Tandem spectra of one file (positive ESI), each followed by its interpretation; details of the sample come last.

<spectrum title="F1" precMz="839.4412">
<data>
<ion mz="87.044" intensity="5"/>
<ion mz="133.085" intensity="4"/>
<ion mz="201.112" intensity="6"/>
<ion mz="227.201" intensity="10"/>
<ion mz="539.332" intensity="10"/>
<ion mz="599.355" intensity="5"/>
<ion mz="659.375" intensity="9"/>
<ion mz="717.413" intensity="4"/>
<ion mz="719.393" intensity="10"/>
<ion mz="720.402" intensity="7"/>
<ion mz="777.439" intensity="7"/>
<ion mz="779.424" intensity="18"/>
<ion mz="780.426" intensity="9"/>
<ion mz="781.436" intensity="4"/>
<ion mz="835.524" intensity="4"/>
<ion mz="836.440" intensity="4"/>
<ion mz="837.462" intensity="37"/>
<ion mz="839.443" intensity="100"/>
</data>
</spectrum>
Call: Best ion formula, uncertain: C41H68NaO16+. This scan alone may not settle the call. Estimated probability 0.77. Retention time: 6.7 min.
Assigned peaks: m/z 87.044 C4H7O2+ | m/z 133.085 C6H13O3+ | m/z 201.112 C10H17O4+ | m/z 227.201 C14H27O2+ | m/z 539.332 C31H48NaO6+ | m/z 599.355 C33H52NaO8+ | m/z 659.375 C35H56NaO10+ | m/z 717.413 C38H62NaO11+ | m/z 719.393 C37H60NaO12+ | m/z 777.439 C40H66NaO13+ loss of CH2O3 | m/z 779.424 C41H63O14+ loss of H5NaO2 | m/z 839.443 precursor

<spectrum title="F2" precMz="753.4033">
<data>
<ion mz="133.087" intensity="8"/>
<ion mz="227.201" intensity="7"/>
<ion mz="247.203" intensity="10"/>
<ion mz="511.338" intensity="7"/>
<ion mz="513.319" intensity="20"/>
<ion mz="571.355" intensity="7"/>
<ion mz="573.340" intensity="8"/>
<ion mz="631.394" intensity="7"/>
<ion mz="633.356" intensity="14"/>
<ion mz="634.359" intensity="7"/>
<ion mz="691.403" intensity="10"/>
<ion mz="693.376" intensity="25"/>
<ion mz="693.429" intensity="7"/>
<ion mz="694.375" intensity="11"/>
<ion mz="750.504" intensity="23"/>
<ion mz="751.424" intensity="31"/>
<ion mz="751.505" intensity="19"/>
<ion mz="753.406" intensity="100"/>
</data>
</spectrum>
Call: Neutral losses: C6H12O6 to 573.340. Formula: undetermined. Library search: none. Retention time: 6.7 min.

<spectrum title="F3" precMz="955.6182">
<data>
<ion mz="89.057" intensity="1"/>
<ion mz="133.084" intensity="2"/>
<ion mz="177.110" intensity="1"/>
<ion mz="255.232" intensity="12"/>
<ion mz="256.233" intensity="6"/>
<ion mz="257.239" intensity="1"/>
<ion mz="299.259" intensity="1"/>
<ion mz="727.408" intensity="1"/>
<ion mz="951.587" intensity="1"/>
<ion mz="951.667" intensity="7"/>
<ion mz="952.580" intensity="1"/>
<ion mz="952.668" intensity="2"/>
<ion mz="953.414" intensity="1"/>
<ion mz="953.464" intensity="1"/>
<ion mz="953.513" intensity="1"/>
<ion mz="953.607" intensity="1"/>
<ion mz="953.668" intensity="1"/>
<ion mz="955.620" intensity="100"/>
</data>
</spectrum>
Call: The ion is C46H92NaO18+. This ion alone may not settle the call. Retention time: 6.7 min.

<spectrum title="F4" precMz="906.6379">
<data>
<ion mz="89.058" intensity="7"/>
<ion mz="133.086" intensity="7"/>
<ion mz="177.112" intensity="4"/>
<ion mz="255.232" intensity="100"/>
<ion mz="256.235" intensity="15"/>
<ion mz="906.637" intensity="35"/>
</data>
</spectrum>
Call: [M+NH4]+ of C44H88O17; probably CCCCCCCCCCCCCC(=O)OCCOCCOCCOCCOCCOCCOCCOCCOCCOCCOCCOCCOCCOCCOCCO or a near isomer. Likely class: Fatty Acyls. Estimated probability 0.78. Retention time: 6.7 min.
Assigned peaks: m/z 133.086 C6H13O3+ | m/z 255.232 C16H31O2+ | m/z 906.637 precursor
Possible structures for C44H88O17 [M+NH4]+ (probability): 0.78 CCCCCCCCCCCCCC(=O)OCCOCCOCCOCCOCCOCCOCCOCCOCCOCCOCCOCCOCCOCCOCCO | 0.22 other

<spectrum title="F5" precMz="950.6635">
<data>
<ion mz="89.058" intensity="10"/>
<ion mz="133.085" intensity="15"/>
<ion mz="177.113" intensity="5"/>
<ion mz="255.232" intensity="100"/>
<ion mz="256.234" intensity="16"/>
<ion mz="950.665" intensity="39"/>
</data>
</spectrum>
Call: [M+NH4]+ of C46H92O18; probably CCCCCCCCCCCCCC(=O)OCCOCCOCCOCCOCCOCCOCCOCCOCCOCCOCCOCCOCCOCCOCCOCCO or a near isomer. Likely class: Fatty Acyls. Estimated probability 0.74. Retention time: 6.7 min.
Assigned peaks: m/z 133.085 C6H13O3+ | m/z 255.232 C16H31O2+ | m/z 950.665 precursor
Possible structures for C46H92O18 [M+NH4]+ (probability): 0.74 CCCCCCCCCCCCCC(=O)OCCOCCOCCOCCOCCOCCOCCOCCOCCOCCOCCOCCOCCOCCOCCOCCO | 0.26 other

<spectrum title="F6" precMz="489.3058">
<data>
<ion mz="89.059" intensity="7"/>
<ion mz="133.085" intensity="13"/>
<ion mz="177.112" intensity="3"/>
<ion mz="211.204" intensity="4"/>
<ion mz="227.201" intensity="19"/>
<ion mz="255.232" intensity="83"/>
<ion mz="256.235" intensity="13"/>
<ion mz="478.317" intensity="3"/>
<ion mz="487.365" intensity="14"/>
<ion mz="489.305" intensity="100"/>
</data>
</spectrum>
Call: Best ion formula, uncertain: C25H45O9+. This spectrum alone may not be enough to confirm it. Estimated probability 0.71. Retention time: 6.7 min.
Assigned peaks: m/z 89.059 C4H9O2+ | m/z 211.204 C14H27O+ | m/z 227.201 C14H27O2+ | m/z 255.232 C16H31O2+ | m/z 489.305 precursor

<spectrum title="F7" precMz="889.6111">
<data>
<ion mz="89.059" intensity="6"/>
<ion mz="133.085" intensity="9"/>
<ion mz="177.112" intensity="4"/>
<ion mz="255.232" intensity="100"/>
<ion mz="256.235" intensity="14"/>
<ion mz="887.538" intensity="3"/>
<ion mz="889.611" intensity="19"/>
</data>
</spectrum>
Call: [M+H]+ of C44H88O17; a weak lead is CCCCCCCCCCCCCC(=O)OCCOCCOCCOCCOCCOCCOCCOCCOCCOCCOCCOCCOCCOCCOCCO or something close to it. Estimated probability 0.65. Retention time: 6.7 min.
Assigned peaks: m/z 89.059 C4H9O2+ | m/z 133.085 C6H13O3+ | m/z 255.232 C16H31O2+ | m/z 889.611 precursor
Possible structures for C44H88O17 [M+H]+ (probability): 0.65 CCCCCCCCCCCCCC(=O)OCCOCCOCCOCCOCCOCCOCCOCCOCCOCCOCCOCCOCCOCCOCCO | 0.35 other

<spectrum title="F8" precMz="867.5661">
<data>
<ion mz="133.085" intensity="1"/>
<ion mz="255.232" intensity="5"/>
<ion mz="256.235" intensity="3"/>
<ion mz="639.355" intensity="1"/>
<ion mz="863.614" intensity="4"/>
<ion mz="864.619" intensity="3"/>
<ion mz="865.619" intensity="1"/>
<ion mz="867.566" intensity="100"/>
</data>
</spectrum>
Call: Best ion formula, uncertain: C42H84NaO16+. This ion alone may not settle the call. Retention time: 6.8 min.

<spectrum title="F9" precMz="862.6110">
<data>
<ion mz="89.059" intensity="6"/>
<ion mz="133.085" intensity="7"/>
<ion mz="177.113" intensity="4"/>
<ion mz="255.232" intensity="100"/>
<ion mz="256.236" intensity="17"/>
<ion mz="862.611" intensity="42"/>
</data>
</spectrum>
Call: [M+NH4]+ of C42H84O16; probably CCCCCCCCCCCCCC(=O)OCCOCCOCCOCCOCCOCCOCCOCCOCCOCCOCCOCCOCCOCCO or a near isomer. Estimated probability 0.78. Retention time: 6.8 min.
Assigned peaks: m/z 89.059 C4H9O2+ | m/z 133.085 C6H13O3+ | m/z 255.232 C16H31O2+ | m/z 862.611 precursor
Possible structures for C42H84O16 [M+NH4]+ (probability): 0.78 CCCCCCCCCCCCCC(=O)OCCOCCOCCOCCOCCOCCOCCOCCOCCOCCOCCOCCOCCOCCO | 0.22 other

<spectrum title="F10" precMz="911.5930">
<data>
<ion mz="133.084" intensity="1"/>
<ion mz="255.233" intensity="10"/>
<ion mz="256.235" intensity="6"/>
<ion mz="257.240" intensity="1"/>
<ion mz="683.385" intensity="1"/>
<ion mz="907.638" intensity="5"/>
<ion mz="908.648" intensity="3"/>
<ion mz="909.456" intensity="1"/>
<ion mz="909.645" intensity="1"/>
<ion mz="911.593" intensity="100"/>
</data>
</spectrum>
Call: The ion is C44H88NaO17+. This ion alone may not settle the call. Retention time: 6.8 min.

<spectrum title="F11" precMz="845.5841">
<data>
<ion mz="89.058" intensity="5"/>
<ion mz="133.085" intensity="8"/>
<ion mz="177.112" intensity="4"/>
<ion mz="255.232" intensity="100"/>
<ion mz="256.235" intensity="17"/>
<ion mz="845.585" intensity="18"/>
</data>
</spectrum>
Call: [M+H]+ of C42H84O16; a weak lead is CCCCCCCCCCCCCC(=O)OCCOCCOCCOCCOCCOCCOCCOCCOCCOCCOCCOCCOCCOCCO or something close to it. Estimated probability 0.62. Retention time: 6.8 min.
Assigned peaks: m/z 133.085 C6H13O3+ | m/z 255.232 C16H31O2+ | m/z 845.585 precursor
Possible structures for C42H84O16 [M+H]+ (probability): 0.62 CCCCCCCCCCCCCC(=O)OCCOCCOCCOCCOCCOCCOCCOCCOCCOCCOCCOCCOCCOCCO | 0.38 other

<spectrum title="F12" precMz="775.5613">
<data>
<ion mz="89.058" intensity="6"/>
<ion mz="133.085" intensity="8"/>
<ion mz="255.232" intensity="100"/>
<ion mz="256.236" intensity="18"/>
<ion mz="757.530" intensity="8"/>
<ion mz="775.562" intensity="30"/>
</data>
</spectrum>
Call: Best ion formula, uncertain: C39H81O14+. What was isolated is the M+2 isotope of that ion. Estimated probability 0.70. Retention time: 6.8 min.

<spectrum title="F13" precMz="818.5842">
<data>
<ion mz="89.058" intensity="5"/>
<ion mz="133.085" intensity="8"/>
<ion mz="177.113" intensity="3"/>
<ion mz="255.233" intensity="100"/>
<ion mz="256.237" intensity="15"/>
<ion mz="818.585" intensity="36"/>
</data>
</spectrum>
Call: [M+NH4]+ of C40H80O15; a weak lead is CCCCCCCCCCCCCC(=O)OCCOCCOCCOCCOCCOCCOCCOCCOCCOCCOCCOCCOCCO or something close to it. This scan alone may not settle the call. Estimated probability 0.64. Retention time: 6.8 min.
Assigned peaks: m/z 255.233 C16H31O2+ | m/z 818.585 precursor
Possible structures for C40H80O15 [M+NH4]+ (probability): 0.64 CCCCCCCCCCCCCC(=O)OCCOCCOCCOCCOCCOCCOCCOCCOCCOCCOCCOCCOCCO | 0.36 other

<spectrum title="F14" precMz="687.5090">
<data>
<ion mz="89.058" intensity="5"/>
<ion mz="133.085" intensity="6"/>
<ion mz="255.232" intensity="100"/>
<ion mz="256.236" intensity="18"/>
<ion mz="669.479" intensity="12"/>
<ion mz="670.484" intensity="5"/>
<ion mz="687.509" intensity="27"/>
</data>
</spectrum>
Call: Best ion formula, uncertain: C35H73O12+. What was isolated is the M+2 isotope of that ion. Estimated probability 0.52. Retention time: 6.8 min.

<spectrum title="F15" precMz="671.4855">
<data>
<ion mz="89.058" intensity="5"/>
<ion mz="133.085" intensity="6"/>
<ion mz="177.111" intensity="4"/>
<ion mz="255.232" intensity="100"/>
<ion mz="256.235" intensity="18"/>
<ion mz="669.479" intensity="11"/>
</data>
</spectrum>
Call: Best ion formula, uncertain: C36H72KO8+. Estimated probability 0.70. Retention time: 6.8 min.
Assigned peaks: m/z 255.232 C16H31O2+
Possible structures for C36H72O8 [M+K]+ (probability): 0.17 CCCCCCCCCCCCCC(=O)OCCOCCOCCOCCOCCOCCOCCCCCCCCCC (in silico) | 0.83 other

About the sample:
Organism: Homo sapiens
Acquired on: maXis impact HD
Extract: 90% ethanol-water
Material: stool (fecal swab)
Method: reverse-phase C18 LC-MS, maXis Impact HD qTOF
Data set: American Gut Phase 1 - Metabolomics
